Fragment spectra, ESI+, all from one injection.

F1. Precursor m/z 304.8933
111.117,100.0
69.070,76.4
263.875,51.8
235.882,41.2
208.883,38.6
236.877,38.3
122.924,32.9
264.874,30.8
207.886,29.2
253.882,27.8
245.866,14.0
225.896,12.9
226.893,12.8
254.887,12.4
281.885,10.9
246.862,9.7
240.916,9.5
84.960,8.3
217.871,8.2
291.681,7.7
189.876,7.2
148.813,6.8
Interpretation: Likely inorganic or metal-containing ion. (p = 0.65). Elutes at 71 s.

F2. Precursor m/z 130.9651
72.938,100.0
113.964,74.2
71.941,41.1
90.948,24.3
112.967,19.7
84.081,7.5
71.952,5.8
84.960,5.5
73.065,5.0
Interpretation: Formula: undetermined. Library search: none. Elutes at 71 s.

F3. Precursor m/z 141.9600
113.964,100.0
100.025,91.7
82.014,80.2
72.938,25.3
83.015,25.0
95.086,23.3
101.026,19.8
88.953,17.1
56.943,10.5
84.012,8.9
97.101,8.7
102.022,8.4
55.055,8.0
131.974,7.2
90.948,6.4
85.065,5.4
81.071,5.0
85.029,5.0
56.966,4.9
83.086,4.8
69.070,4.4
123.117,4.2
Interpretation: Formula: undetermined. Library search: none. Elutes at 72 s.

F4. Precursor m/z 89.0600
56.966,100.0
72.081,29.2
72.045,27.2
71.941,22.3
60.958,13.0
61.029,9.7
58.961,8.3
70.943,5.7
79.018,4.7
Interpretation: Tentative composition C4H9O2+. A better scan would help confirm this. Much of the strong signal is not assigned to this ion. Elutes at 72 s.

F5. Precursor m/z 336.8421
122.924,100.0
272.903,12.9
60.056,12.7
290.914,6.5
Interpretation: Likely inorganic or metal-containing ion. (p = 0.80). Elutes at 72 s.

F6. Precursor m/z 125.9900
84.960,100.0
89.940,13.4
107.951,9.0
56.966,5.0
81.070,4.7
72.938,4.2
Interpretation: Likely inorganic or metal-containing ion. (p = 0.80). Elutes at 73 s.

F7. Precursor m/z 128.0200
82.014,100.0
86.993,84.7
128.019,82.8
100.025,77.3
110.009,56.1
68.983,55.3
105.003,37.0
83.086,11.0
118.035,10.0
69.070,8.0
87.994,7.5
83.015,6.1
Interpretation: Reads as magnesium adduct ion (MgC3H6NO3+). (p = 0.56). Elutes at 73 s.

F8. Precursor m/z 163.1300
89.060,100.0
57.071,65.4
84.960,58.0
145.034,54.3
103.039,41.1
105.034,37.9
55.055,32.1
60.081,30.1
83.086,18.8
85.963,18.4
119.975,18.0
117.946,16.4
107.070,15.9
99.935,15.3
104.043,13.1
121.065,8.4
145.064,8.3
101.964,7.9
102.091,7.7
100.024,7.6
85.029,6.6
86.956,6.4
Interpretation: By mass alone: 102.091 C5H12NO+, 89.060 C4H9O2+. Commonly read as 89.060 (polyethylene glycol unit), though other structures fit. Formula: undetermined. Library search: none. Elutes at 73 s.

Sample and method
Organisms in the study include: Bacteria, Fungi
Mass spectrometer: Q Exactive Plus
Material: building material coupon swab
Setting: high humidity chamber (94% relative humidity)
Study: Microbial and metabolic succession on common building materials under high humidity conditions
